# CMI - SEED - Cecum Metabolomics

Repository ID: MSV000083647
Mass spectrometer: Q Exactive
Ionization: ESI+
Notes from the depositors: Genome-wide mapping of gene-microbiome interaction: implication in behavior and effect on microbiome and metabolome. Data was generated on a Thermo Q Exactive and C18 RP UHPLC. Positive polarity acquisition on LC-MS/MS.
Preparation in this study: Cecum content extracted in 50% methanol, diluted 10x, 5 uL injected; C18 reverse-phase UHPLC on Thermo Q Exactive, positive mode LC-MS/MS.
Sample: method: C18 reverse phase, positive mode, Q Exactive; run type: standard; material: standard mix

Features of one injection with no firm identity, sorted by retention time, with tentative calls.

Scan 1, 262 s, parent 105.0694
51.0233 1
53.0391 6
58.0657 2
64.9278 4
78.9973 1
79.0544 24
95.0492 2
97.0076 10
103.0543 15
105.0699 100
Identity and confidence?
Composition C8H9+; not identified further.

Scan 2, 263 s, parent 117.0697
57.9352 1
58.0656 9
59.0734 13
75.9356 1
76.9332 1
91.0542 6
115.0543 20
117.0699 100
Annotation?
Composition C9H9+; not identified further.

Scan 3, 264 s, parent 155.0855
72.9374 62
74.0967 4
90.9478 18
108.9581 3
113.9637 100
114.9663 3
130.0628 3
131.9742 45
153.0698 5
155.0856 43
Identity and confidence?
Tentative composition C12H11+. Possibly formed in the source. Much of the strong signal is not assigned to this ion.

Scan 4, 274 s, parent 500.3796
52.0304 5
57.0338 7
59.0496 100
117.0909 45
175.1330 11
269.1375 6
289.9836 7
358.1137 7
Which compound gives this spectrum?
[M+NH4]+ of C24H50O9, probably PPG (8), CC(O)COC(C)COC(C)COC(C)COC(C)COC(C)COC(C)COC(C)CO. Class: Organooxygen compounds. Confidence 0.71.
Ranked candidates for C24H50O9 [M+NH4]+: 0.71 PPG (8), CC(O)COC(C)COC(C)COC(C)COC(C)COC(C)COC(C)COC(C)CO; 0.06 CC(O)COC(C)COC(C)COC(C)COCC(C)OCC(C)OCC(C)OCC(C)O; 0.23 not listed
Assigned peaks: 269.1375 = C14H21O5+; 175.1330 = C9H19O3+; 117.0909 = C6H13O2+; 59.0496 = C3H7O+; 57.0338 = C3H5O+

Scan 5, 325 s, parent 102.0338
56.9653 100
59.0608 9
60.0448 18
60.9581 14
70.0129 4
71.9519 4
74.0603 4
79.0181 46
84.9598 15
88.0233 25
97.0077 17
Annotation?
Unassigned.

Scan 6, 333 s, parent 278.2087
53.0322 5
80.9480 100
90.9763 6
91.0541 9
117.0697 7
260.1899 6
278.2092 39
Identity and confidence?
Not annotated.

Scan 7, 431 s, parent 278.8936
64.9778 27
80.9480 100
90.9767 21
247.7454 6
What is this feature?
Reads as inorganic or metal-containing ion. This scan alone may not settle the call. Confidence 0.78.

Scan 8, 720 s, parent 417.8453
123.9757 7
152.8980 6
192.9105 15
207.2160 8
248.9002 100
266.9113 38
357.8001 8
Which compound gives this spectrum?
Reads as inorganic or metal-containing ion. Confidence 0.80.

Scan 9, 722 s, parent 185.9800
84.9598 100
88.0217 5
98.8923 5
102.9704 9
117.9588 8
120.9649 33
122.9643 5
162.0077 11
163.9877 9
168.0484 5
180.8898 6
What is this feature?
Reads as inorganic or metal-containing ion. Confidence 0.80.
